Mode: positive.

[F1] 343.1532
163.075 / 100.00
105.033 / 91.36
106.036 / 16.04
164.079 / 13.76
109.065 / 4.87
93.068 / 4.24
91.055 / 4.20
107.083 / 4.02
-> [M+H]+ of C20H22O5; best candidate, uncertain: Di(propylene glycol) dibenzoate, CC(COCC(C)OC(=O)c1ccccc1)OC(=O)c1ccccc1. Class: Benzene and substituted derivatives. Elutes at 4.3 min.
Structure candidates for C20H22O5 [M+H]+, most likely first: Di(propylene glycol) dibenzoate, CC(COCC(C)OC(=O)c1ccccc1)OC(=O)c1ccccc1: 0.60 | 2-(2-benzoyloxypropoxy)propyl benzoate, CC(COC(=O)c1ccccc1)OCC(C)OC(=O)c1ccccc1: 0.11 | 3-(3-benzoyloxypropoxy)propyl benzoate, O=C(OCCCOCCCOC(=O)c1ccccc1)c1ccccc1: 0.10 | 2-(1-benzoyloxypropan-2-yloxy)propyl benzoate, CC(COC(=O)c1ccccc1)OC(C)COC(=O)c1ccccc1: 0.09 | not listed: 0.10
Fragment ions: 163.075 = C10H11O2+ | 109.065 = C7H9O+ | 105.033 = C7H5O+ | 93.068 = C7H9+ | 91.055 = C7H7+

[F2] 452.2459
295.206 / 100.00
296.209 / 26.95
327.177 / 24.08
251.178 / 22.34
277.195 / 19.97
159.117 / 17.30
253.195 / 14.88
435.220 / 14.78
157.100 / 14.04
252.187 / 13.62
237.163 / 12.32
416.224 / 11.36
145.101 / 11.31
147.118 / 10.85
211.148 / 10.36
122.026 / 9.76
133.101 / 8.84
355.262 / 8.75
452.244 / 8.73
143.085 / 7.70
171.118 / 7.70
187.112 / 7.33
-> Likely formula C24H37NO5S ([M+H]+, ion C24H38NO5S+). Class: Steroids and steroid derivatives. Elutes at 4.5 min.
Fragment ions: 452.244 = C24H38NO5S+ (precursor) | 435.220 = C24H35O5S+ | 416.224 = C24H34NO3S+ | 355.262 = C24H35O2+ | 327.177 = C21H27OS+ | 277.195 = C21H25+ | 253.195 = C19H25+ | 251.178 = C19H23+ | 237.163 = C18H21+ | 211.148 = C16H19+ | 187.112 = C13H15O+ | 171.118 = C13H15+ | 159.117 = C12H15+ | 157.100 = C12H13+ | 145.101 = C11H13+ | 143.085 = C11H11+ | 133.101 = C10H13+ | 122.026 = C3H8NO2S+

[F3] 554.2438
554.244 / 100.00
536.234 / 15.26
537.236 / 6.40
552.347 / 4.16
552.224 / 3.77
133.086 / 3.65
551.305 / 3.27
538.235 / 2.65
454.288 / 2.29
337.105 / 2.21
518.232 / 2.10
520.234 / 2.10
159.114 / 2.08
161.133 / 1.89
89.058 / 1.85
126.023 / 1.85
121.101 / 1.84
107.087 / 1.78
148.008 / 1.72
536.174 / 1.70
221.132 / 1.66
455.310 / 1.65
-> Neutral losses: H2O to 536.234. Low-mass fragments fit 161.133 C12H17+, 89.058 C4H9O2+. Elutes at 4.3 min.

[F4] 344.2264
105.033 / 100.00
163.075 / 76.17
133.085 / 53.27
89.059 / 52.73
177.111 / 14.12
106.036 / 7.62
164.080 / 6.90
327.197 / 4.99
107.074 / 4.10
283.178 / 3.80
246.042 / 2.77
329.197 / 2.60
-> [M+NH4]+ of C14H30O8, probably heptaethylene glycol, OCCOCCOCCOCCOCCOCCOCCO. Class: Organooxygen compounds. Elutes at 2.6 min.
Structure candidates for C14H30O8 [M+NH4]+, most likely first: heptaethylene glycol, OCCOCCOCCOCCOCCOCCOCCO: 0.89 | not listed: 0.11
Fragment ions: 177.111 = C8H17O4+ (*CCOCCOCCOCCO) | 163.075 = C10H11O2+ | 133.085 = C6H13O3+ (*CCOCCOCCO) | 105.033 = C7H5O+ | 89.059 = C4H9O2+ (*CCOCCO)

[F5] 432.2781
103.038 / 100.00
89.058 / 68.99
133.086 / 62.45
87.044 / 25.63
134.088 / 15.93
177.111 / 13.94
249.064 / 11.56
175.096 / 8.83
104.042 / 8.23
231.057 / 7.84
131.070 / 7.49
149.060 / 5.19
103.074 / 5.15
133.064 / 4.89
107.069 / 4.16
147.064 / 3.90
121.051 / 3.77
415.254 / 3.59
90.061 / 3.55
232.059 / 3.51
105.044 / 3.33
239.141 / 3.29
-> [M+NH4]+ of C18H38O10; best candidate, uncertain: Nonaethylene glycol, OCCOCCOCCOCCOCCOCCOCCOCCOCCO. Elutes at 3.0 min.
Structure candidates for C18H38O10 [M+NH4]+, most likely first: Nonaethylene glycol, OCCOCCOCCOCCOCCOCCOCCOCCOCCO: 0.69 | not listed: 0.31
Fragment ions: 177.111 = C8H17O4+ | 175.096 = C8H15O4+ | 149.060 = C9H9O2+ | 133.086 = C6H13O3+ | 133.064 = C9H9O+ | 131.070 = C6H11O3+ | 107.069 = C4H11O3+ | 103.074 = C5H11O2+ | 103.038 = C4H7O3+ | 89.058 = C4H9O2+ | 87.044 = C4H7O2+

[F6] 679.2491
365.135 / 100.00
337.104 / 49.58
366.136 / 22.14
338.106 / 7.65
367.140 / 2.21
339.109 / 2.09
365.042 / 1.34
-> Ranked ion formulas (unconfirmed): C40H39O10+ (score 0.17, explains 100%). Elutes at 2.8 min.

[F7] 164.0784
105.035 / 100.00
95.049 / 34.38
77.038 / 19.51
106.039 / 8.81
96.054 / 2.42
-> Composition C10H11O2+; not identified further. The selected precursor is its M+1 isotope peak. Elutes at 4.5 min.

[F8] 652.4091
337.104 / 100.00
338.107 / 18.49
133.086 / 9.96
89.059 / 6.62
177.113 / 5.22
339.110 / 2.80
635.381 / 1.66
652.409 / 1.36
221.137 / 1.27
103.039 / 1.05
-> Ion formula probably C28H62NO15+. Elutes at 3.5 min.

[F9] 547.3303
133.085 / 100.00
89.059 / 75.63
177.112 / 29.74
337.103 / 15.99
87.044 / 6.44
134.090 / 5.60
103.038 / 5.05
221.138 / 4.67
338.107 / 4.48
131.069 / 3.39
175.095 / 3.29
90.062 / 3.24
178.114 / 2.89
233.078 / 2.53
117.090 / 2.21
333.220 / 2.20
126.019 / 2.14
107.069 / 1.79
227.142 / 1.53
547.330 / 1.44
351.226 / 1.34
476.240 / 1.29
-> [M+H]+ of C24H50O13, probably dodecaethylene glycol, OCCOCCOCCOCCOCCOCCOCCOCCOCCOCCOCCOCCO. Class: Organooxygen compounds. Elutes at 3.3 min.
Structure candidates for C24H50O13 [M+H]+, most likely first: dodecaethylene glycol, OCCOCCOCCOCCOCCOCCOCCOCCOCCOCCOCCOCCO: 0.77 | not listed: 0.23
Fragment ions: 547.330 = C24H51O13+ (precursor) | 221.138 = C10H21O5+ (*CCOCCOCCOCCOCCO) | 177.112 = C8H17O4+ (*CCOCCOCCOCCO) | 133.085 = C6H13O3+ (*CCOCCOCCO) | 103.038 = C4H7O3+ | 89.059 = C4H9O2+ (*CCOCCO) | 87.044 = C4H7O2+

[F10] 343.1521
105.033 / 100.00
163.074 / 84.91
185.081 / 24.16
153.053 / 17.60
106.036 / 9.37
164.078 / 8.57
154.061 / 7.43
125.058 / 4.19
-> [M+H]+ of C20H22O5; best candidate, uncertain: Di(propylene glycol) dibenzoate, CC(COCC(C)OC(=O)c1ccccc1)OC(=O)c1ccccc1. Class: Benzene and substituted derivatives. Elutes at 2.2 min.
Structure candidates for C20H22O5 [M+H]+, most likely first: Di(propylene glycol) dibenzoate, CC(COCC(C)OC(=O)c1ccccc1)OC(=O)c1ccccc1: 0.59 | 2-(2-benzoyloxypropoxy)propyl benzoate, CC(COC(=O)c1ccccc1)OCC(C)OC(=O)c1ccccc1: 0.11 | 3-(3-benzoyloxypropoxy)propyl benzoate, O=C(OCCCOCCCOC(=O)c1ccccc1)c1ccccc1: 0.10 | 2-(1-benzoyloxypropan-2-yloxy)propyl benzoate, CC(COC(=O)c1ccccc1)OC(C)COC(=O)c1ccccc1: 0.09 | not listed: 0.11
Fragment ions: 185.081 = C9H13O4+ | 163.074 = C10H11O2+ | 153.053 = C8H9O3+ | 125.058 = C7H9O2+ | 105.033 = C7H5O+

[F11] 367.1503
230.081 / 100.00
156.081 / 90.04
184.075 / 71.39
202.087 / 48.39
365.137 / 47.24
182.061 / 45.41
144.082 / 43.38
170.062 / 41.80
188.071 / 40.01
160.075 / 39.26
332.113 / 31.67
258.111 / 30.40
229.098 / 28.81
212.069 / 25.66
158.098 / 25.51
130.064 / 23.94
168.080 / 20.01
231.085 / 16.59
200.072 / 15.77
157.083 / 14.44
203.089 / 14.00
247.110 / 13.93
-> Neutral losses: H2O + NH3 to 332.113. Ranked ion formulas (unconfirmed): C17H23N2O7+ (score 0.71, explains 92%); C14H27N2O7S+ (score 0.19, explains 97%). Top candidate: [M+H]+ of C17H22N2O7. If C17H23N2O7+: peaks explained: 332.113 C17H18NO6+, 258.111 C15H16NO3+, 247.110 C13H15N2O3+, 230.081 C13H12NO3+, 229.098 C13H13N2O2+, 202.087 C12H12NO2+, 200.072 C12H10NO2+, 188.071 C11H10NO2+, 184.075 C12H10NO+, 182.061 C12H8NO+, 168.080 C12H10N+, 160.075 C10H10NO+, 158.098 C11H12N+, 156.081 C11H10N+, 144.082 C10H10N+, 130.064 C9H8N+. Elutes at 0.4 min.

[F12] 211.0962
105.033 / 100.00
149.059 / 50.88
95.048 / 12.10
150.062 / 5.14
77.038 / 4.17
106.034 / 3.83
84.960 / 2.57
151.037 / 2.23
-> [M+H]+ of C11H14O4, probably 2-(2-Hydroxyethoxy)ethyl benzoate, O=C(OCCOCCO)c1ccccc1. Class: Benzene and substituted derivatives. Elutes at 4.1 min.
Structure candidates for C11H14O4 [M+H]+, most likely first: 2-(2-Hydroxyethoxy)ethyl benzoate, O=C(OCCOCCO)c1ccccc1: 0.75 | not listed: 0.25
Fragment ions: 149.059 = C9H9O2+ (*CCOC(=O)c1ccccc1) | 105.033 = C7H5O+ benzoyl | 95.048 = C6H7O+ | 77.038 = C6H5+ phenyl

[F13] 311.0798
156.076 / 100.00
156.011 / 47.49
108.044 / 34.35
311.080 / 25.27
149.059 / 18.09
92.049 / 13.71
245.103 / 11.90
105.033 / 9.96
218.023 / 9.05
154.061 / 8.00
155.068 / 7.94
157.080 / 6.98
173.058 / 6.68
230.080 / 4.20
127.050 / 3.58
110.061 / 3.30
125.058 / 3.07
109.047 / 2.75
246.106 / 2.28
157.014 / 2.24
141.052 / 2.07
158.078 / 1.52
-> [M+H]+ of C12H14N4O4S, probably Sulfadimethoxine, COc1cc(NS(=O)(=O)c2ccc(N)cc2)nc(OC)n1. Class: Benzene and substituted derivatives. Elutes at 3.8 min.
Structure candidates for C12H14N4O4S [M+H]+, most likely first: Sulfadimethoxine, COc1cc(NS(=O)(=O)c2ccc(N)cc2)nc(OC)n1: 0.78 | sulphamoprine, COc1cc(OC)nc(NS(=O)(=O)c2ccc(N)cc2)n1: 0.09 | Sulfadoxine, COc1ncnc(NS(=O)(=O)c2ccc(N)cc2)c1OC: 0.05 | not listed: 0.08
Fragment ions: 311.080 = C12H15N4O4S+ (precursor) | 245.103 = C12H13N4O2+ | 218.023 = C6H8N3O4S+ (*S(=O)(=O)Nc1cc(OC)nc(OC)n1) | 156.076 = C6H10N3O2+ (*Nc1cc(OC)nc(OC)n1) | 156.011 = C6H6NO2S+ (*S(=O)(=O)c1ccc(N)cc1) | 154.061 = C6H8N3O2+ (*Nc1cc(OC)nc(OC)n1) | 149.059 = C9H9O2+ | 108.044 = C6H6NO+ | 105.033 = C7H5O+ | 92.049 = C6H6N+ (*c1ccc(N)cc1)

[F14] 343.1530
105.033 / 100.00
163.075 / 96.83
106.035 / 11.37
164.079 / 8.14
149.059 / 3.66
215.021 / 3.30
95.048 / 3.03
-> [M+H]+ of C20H22O5; best candidate, uncertain: Di(propylene glycol) dibenzoate, CC(COCC(C)OC(=O)c1ccccc1)OC(=O)c1ccccc1. Class: Benzene and substituted derivatives. Elutes at 2.8 min.
Structure candidates for C20H22O5 [M+H]+, most likely first: Di(propylene glycol) dibenzoate, CC(COCC(C)OC(=O)c1ccccc1)OC(=O)c1ccccc1: 0.61 | 2-(2-benzoyloxypropoxy)propyl benzoate, CC(COC(=O)c1ccccc1)OCC(C)OC(=O)c1ccccc1: 0.11 | 3-(3-benzoyloxypropoxy)propyl benzoate, O=C(OCCCOCCCOC(=O)c1ccccc1)c1ccccc1: 0.10 | 2-(1-benzoyloxypropan-2-yloxy)propyl benzoate, CC(COC(=O)c1ccccc1)OC(C)COC(=O)c1ccccc1: 0.09 | not listed: 0.09
Fragment ions: 163.075 = C10H11O2+ | 105.033 = C7H5O+

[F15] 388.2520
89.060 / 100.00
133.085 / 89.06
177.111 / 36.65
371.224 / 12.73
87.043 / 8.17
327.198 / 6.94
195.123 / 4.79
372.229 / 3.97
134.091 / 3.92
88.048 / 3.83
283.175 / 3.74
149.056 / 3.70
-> [M+NH4]+ of C16H34O9, probably Octaethylene glycol, OCCOCCOCCOCCOCCOCCOCCOCCO. Class: Organooxygen compounds. Elutes at 2.8 min.
Structure candidates for C16H34O9 [M+NH4]+, most likely first: Octaethylene glycol, OCCOCCOCCOCCOCCOCCOCCOCCO: 0.89 | not listed: 0.11
Fragment ions: 371.224 = C16H35O9+ | 327.198 = C14H31O8+ (*OCCOCCOCCOCCOCCOCCOCCO) | 195.123 = C8H19O5+ (*OCCOCCOCCOCCO) | 177.111 = C8H17O4+ (*CCOCCOCCOCCO) | 133.085 = C6H13O3+ (*CCOCCOCCO) | 89.060 = C4H9O2+ (*CCOCCO) | 87.043 = C4H7O2+

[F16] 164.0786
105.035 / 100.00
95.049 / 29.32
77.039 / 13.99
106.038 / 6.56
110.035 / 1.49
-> Composition C10H11O2+; not identified further. The selected precursor is its M+1 isotope peak. Elutes at 4.4 min.

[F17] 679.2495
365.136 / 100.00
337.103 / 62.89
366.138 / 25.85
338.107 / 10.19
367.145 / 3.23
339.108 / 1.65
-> Ranked ion formulas (unconfirmed): C40H39O10+ (score 0.13, explains 100%). Elutes at 1.1 min.

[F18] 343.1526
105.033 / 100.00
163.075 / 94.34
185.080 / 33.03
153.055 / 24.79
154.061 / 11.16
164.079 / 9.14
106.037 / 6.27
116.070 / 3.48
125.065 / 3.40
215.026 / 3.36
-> [M+H]+ of C20H22O5; best candidate, uncertain: Di(propylene glycol) dibenzoate, CC(COCC(C)OC(=O)c1ccccc1)OC(=O)c1ccccc1. Class: Benzene and substituted derivatives. Elutes at 2.2 min.
Structure candidates for C20H22O5 [M+H]+, most likely first: Di(propylene glycol) dibenzoate, CC(COCC(C)OC(=O)c1ccccc1)OC(=O)c1ccccc1: 0.58 | 2-(2-benzoyloxypropoxy)propyl benzoate, CC(COC(=O)c1ccccc1)OCC(C)OC(=O)c1ccccc1: 0.11 | 3-(3-benzoyloxypropoxy)propyl benzoate, O=C(OCCCOCCCOC(=O)c1ccccc1)c1ccccc1: 0.10 | 2-(1-benzoyloxypropan-2-yloxy)propyl benzoate, CC(COC(=O)c1ccccc1)OC(C)COC(=O)c1ccccc1: 0.09 | not listed: 0.12
Fragment ions: 185.080 = C9H13O4+ | 163.075 = C10H11O2+ | 153.055 = C8H9O3+ | 105.033 = C7H5O+

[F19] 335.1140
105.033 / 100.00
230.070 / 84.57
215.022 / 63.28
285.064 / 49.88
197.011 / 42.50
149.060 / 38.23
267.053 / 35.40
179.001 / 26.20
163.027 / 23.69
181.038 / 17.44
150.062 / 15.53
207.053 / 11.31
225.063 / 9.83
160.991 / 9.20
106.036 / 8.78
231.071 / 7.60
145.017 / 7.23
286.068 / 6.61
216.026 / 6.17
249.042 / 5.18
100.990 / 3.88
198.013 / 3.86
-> Likely metal adduct ion. Elutes at 3.7 min.

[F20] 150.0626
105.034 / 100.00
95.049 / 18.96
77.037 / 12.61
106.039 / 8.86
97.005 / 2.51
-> Composition C9H9O2+; not identified further. The selected precursor is its M+1 isotope peak. Elutes at 1.8 min.

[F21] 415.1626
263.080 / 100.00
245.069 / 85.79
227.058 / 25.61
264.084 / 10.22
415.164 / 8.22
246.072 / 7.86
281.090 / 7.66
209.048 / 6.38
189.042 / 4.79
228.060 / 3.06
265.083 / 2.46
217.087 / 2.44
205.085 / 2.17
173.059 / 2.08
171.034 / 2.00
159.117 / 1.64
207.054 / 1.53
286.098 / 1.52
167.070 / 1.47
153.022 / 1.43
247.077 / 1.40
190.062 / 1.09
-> Ion formula probably C19H27O10+. May be an in-source fragment. Some main peaks are unassigned, so the spectrum may be mixed. Elutes at 3.5 min.

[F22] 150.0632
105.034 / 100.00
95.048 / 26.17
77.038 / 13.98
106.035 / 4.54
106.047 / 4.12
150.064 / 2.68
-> Composition C9H9O2+; not identified further. The selected precursor is its M+1 isotope peak. Elutes at 1.2 min.

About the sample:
Source: Homo sapiens
Acquired on: maXis
Preparation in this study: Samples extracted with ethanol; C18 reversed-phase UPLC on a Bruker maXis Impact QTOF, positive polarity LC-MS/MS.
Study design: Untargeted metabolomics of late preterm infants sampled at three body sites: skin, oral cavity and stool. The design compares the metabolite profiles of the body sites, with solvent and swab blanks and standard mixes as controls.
Method: C18 RP-UPLC maXis Impact positive mode
Material: feces
Clinical group: healthy late preterm infant
